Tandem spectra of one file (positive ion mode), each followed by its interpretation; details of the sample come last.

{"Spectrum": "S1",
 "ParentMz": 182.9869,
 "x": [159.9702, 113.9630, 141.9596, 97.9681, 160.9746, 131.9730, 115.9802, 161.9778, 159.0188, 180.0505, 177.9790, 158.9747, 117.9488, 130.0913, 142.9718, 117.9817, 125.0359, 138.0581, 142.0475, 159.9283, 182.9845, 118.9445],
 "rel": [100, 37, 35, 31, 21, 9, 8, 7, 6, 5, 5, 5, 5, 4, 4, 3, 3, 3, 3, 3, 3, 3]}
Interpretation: Reads as inorganic or metal-containing ion. Estimated probability 0.80. RT = 1.5 min

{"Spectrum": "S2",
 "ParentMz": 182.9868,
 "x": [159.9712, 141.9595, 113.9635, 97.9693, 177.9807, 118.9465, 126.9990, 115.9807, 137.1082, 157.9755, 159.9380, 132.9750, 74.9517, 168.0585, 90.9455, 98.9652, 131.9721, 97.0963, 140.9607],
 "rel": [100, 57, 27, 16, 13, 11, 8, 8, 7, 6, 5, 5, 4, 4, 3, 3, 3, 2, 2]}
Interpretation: Reads as inorganic or metal-containing ion. Estimated probability 0.80. RT = 1.5 min

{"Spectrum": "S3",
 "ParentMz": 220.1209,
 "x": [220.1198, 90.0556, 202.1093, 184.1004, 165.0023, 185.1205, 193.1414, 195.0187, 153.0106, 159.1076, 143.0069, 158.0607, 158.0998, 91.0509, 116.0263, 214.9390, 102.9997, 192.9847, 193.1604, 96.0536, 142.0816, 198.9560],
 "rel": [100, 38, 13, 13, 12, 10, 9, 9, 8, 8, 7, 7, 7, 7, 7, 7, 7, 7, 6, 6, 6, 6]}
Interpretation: The ion is C9H18NO5+. This scan alone may not settle the call. RT = 1.5 min

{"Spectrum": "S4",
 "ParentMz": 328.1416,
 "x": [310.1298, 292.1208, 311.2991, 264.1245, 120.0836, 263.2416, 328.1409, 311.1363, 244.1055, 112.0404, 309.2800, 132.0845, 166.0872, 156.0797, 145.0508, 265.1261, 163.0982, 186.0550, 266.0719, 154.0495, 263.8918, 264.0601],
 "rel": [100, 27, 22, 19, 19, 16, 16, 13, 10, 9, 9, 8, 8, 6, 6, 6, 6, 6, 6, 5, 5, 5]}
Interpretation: Best ion formula, uncertain: C15H22NO7+. Estimated probability 0.59. RT = 1.5 min.
Peak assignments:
- 328.1409 precursor
- 310.1298 C15H20NO6+ (H2O lost)
- 292.1208 C15H18NO5+ (2 H2O lost)
- 264.1245 C14H18NO4+ (CH2O2 + H2O lost)
- 166.0872 C9H12NO2+ (C6H10O5 lost)
- 156.0797 C11H10N+ (C4H12O7 lost)
- 154.0495 C7H8NO3+ (C8H14O4 lost)
- 145.0508 C6H9O4+ (C9H13NO3 lost)
- 112.0404 C5H6NO2+

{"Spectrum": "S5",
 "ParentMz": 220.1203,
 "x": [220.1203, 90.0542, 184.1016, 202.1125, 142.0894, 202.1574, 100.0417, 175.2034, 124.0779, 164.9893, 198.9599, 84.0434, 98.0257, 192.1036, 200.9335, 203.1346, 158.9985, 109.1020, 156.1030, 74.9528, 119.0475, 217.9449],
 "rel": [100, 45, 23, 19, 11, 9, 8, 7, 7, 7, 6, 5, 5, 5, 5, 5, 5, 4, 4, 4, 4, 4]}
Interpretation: Likely formula C9H17NO5 ([M+H]+, ion C9H18NO5+). RT = 1.5 min

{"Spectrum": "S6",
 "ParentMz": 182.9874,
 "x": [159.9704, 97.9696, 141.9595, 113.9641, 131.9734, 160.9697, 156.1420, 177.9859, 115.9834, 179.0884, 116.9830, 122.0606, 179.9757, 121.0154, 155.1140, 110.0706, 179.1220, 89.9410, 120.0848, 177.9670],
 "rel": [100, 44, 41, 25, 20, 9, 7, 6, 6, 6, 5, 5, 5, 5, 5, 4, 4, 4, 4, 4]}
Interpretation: Reads as inorganic or metal-containing ion. Estimated probability 0.80. RT = 1.5 min

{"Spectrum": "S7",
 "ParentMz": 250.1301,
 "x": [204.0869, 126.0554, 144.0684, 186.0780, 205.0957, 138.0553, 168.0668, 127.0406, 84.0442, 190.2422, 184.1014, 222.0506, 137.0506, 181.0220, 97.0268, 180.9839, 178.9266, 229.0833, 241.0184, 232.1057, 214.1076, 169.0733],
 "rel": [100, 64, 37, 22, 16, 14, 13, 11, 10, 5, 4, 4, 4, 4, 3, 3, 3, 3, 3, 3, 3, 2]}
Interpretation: [M+H]+ of C10H19NO6; best candidate, uncertain: CCOC1OC(CO)C(O)C(O)C1NC(C)=O. Class: Organooxygen compounds. Estimated probability 0.59. RT = 1.5 min.
Structure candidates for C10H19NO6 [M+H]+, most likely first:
- CCOC1OC(CO)C(O)C(O)C1NC(C)=O (0.59)
- none of these (0.41)
Peak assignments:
- 204.0869 C8H14NO5+ (C2H6O lost)
- 186.0780 C8H12NO4+ (C2H8O2 lost)
- 168.0668 C8H10NO3+ (C2H10O3 lost)
- 138.0553 C7H8NO2+ (C3H12O4 lost)
- 127.0406 C6H7O3+ (C4H13NO3 lost)
- 126.0554 C6H8NO2+ (C4H12O4 lost)
- 84.0442 C4H6NO+ (C6H14O5 lost)

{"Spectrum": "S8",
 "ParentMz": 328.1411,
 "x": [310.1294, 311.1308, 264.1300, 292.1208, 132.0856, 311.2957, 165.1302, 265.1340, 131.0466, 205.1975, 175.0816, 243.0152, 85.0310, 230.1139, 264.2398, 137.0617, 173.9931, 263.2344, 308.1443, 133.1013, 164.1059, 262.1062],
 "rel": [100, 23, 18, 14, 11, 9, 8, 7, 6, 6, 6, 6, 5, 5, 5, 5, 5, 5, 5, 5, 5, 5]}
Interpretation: Likely formula C15H21NO7 ([M+H]+, ion C15H22NO7+). This scan alone may not settle the call. Estimated probability 0.74. RT = 1.5 min.
Peak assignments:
- 310.1294 C15H20NO6+ (H2O lost)
- 292.1208 C15H18NO5+ (2 H2O lost)
- 262.1062 C14H16NO4+ (CH6O3 lost)
- 164.1059 C10H14NO+ (C5H8O6 lost)
- 133.1013 C10H13+ (C5H9NO7 lost)

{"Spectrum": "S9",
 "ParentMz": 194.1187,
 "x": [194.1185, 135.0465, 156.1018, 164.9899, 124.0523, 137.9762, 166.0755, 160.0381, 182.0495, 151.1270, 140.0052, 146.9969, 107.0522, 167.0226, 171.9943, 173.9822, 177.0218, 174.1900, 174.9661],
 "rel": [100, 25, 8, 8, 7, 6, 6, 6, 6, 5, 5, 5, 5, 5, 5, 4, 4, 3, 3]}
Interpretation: Best ion formula, uncertain: C11H16NO2+. This scan alone may not settle the call. RT = 1.5 min

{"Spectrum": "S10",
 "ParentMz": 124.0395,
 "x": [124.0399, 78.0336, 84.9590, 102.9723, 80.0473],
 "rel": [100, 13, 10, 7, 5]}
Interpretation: [M+H]+ of C6H5NO2; best candidate, uncertain: nicotinic acid, O=C(O)c1cccnc1. RT = 1.5 min

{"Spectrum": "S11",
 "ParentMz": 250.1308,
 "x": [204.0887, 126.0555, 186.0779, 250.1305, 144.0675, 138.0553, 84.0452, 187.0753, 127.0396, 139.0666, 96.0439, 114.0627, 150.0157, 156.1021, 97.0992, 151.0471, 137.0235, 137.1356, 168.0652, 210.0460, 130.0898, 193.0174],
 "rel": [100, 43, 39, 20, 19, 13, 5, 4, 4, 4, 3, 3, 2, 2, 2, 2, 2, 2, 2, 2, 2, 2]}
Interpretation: [M+H]+ of C10H19NO6; best candidate, uncertain: CCOC1OC(CO)C(O)C(O)C1NC(C)=O. Class: Organooxygen compounds. Estimated probability 0.61. RT = 1.5 min.
Structure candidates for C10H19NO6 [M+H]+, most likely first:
- CCOC1OC(CO)C(O)C(O)C1NC(C)=O (0.61)
- none of these (0.39)
Peak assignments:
- 250.1305 precursor
- 204.0887 C8H14NO5+ (C2H6O lost)
- 186.0779 C8H12NO4+ (C2H8O2 lost)
- 138.0553 C7H8NO2+ (C3H12O4 lost)
- 127.0396 C6H7O3+ (C4H13NO3 lost)
- 126.0555 C6H8NO2+ (C4H12O4 lost)
- 84.0452 C4H6NO+ (C6H14O5 lost)

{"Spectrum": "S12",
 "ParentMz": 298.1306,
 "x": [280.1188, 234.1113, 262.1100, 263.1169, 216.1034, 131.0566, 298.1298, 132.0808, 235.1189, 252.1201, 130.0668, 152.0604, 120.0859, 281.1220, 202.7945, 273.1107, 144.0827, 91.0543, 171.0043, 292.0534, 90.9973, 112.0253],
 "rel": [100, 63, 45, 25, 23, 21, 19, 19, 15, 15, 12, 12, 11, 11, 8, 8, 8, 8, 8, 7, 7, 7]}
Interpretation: Best ion formula, uncertain: C14H20NO6+. Estimated probability 0.76. RT = 1.6 min.
Peak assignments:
- 298.1298 precursor
- 280.1188 C14H18NO5+ (H2O lost)
- 262.1100 C14H16NO4+ (2 H2O lost)
- 252.1201 C13H18NO4+ (CH2O2 lost)
- 234.1113 C13H16NO3+ (CH2O2 + H2O lost)
- 216.1034 C13H14NO2+ (CH6O4 lost)
- 132.0808 C9H10N+ (C5H10O6 lost)
- 130.0668 C9H8N+ (C5H12O6 lost)
- 112.0253 CH6NO5+ (C13H14O lost)
- 91.0543 C7H7+

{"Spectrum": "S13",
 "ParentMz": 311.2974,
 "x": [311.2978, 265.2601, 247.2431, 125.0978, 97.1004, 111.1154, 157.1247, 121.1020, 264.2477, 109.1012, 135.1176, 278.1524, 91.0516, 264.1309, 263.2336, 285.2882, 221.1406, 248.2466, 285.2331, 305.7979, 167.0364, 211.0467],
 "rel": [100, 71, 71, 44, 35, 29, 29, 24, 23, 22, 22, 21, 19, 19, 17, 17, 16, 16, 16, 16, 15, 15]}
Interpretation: The ion is C20H39O2+. This scan alone may not settle the call. Much of the strong signal is not assigned to this ion. RT = 1.6 min

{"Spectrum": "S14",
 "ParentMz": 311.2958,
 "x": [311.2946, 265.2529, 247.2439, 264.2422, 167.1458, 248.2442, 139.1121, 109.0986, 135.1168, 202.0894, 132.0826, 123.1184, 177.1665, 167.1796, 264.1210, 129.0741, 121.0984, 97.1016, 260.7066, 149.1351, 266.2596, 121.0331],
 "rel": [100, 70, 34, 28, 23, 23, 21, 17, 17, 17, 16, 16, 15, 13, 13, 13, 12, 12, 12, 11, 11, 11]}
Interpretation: The ion is C20H39O2+. RT = 1.6 min

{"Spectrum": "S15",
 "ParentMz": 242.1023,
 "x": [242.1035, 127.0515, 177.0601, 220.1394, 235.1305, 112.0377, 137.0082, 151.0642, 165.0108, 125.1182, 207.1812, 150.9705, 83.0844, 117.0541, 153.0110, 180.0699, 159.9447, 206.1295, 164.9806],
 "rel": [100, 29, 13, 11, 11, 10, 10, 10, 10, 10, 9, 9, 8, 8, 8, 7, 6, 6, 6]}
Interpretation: Best ion formula, uncertain: C11H16NO5+. This scan alone may not settle the call. RT = 1.6 min

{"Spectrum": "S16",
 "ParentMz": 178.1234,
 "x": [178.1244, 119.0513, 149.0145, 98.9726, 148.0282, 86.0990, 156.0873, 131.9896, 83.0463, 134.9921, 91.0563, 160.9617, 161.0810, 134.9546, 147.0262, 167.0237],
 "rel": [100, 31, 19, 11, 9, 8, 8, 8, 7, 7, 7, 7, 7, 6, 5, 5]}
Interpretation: The ion is C11H16NO+. This scan alone may not settle the call. RT = 1.6 min

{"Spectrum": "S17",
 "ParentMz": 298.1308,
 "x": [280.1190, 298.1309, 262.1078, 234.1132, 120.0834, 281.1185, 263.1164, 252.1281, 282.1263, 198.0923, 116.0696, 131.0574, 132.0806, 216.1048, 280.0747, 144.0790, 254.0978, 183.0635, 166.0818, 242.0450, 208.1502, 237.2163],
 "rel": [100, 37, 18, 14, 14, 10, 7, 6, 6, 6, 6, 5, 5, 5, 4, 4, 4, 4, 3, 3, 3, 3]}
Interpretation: Best ion formula, uncertain: C14H20NO6+. Estimated probability 0.55. RT = 1.6 min.
Peak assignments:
- 298.1309 precursor
- 280.1190 C14H18NO5+ (H2O lost)
- 262.1078 C14H16NO4+ (2 H2O lost)
- 234.1132 C13H16NO3+ (CH2O2 + H2O lost)
- 198.0923 C13H12NO+ (CH8O5 lost)
- 132.0806 C9H10N+ (C5H10O6 lost)
- 116.0696 C5H10NO2+ (C9H10O4 lost)

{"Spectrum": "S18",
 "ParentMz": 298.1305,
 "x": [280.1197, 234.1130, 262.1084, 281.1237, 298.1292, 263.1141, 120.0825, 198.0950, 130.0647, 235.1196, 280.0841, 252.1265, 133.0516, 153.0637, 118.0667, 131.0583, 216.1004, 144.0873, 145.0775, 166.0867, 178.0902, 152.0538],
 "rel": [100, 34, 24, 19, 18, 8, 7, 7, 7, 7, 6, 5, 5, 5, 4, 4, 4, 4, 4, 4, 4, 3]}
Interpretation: Best ion formula, uncertain: C14H20NO6+. Estimated probability 0.59. RT = 1.6 min.
Peak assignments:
- 298.1292 precursor
- 280.1197 C14H18NO5+ (H2O lost)
- 262.1084 C14H16NO4+ (2 H2O lost)
- 234.1130 C13H16NO3+ (CH2O2 + H2O lost)
- 216.1004 C13H14NO2+ (CH6O4 lost)
- 198.0950 C6H16NO6+ (C8H4 lost)
- 130.0647 C9H8N+ (C5H12O6 lost)
- 120.0825 C8H10N+ (C6H10O6 lost)
- 118.0667 C8H8N+ (C6H12O6 lost)

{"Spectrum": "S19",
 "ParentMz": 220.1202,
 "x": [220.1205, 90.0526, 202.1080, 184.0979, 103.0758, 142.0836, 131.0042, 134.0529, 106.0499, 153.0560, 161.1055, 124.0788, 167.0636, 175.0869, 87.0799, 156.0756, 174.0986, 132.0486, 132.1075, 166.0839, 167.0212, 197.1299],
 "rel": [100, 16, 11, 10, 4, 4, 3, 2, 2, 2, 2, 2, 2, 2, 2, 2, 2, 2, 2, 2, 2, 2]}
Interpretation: The ion is C9H18NO5+. RT = 1.6 min

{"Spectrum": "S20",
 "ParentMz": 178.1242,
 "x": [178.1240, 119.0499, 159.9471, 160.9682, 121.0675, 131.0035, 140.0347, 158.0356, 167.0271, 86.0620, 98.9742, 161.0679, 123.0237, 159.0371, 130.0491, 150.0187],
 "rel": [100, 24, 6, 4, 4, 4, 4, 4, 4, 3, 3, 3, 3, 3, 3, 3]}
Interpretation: The ion is C11H16NO+. This scan alone may not settle the call. RT = 1.6 min

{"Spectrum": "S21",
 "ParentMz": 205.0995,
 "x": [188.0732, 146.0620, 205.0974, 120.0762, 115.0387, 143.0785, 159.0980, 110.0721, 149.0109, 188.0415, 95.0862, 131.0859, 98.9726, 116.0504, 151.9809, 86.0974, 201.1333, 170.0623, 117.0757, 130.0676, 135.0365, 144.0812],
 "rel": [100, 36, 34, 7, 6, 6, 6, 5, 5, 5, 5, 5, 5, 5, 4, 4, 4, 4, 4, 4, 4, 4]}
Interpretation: The ion is C11H13N2O2+. This scan alone may not settle the call. RT = 1.7 min

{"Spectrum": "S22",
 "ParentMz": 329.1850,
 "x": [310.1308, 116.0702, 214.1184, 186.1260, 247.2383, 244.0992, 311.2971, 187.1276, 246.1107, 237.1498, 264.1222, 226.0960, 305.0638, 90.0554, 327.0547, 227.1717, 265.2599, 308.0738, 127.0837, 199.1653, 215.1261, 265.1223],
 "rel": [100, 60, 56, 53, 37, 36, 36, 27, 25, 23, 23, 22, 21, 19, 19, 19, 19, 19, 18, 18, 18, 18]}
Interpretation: Best ion formula, uncertain: C14H25N4O5+. This scan alone may not settle the call. Much of the strong signal is not assigned to this ion. RT = 1.7 min

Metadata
Organism: Mus musculus
Acquired on: maXis
Preparation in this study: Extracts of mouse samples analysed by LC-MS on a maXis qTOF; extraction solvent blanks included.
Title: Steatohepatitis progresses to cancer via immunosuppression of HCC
Keywords: HCC, NAFLD, NASH
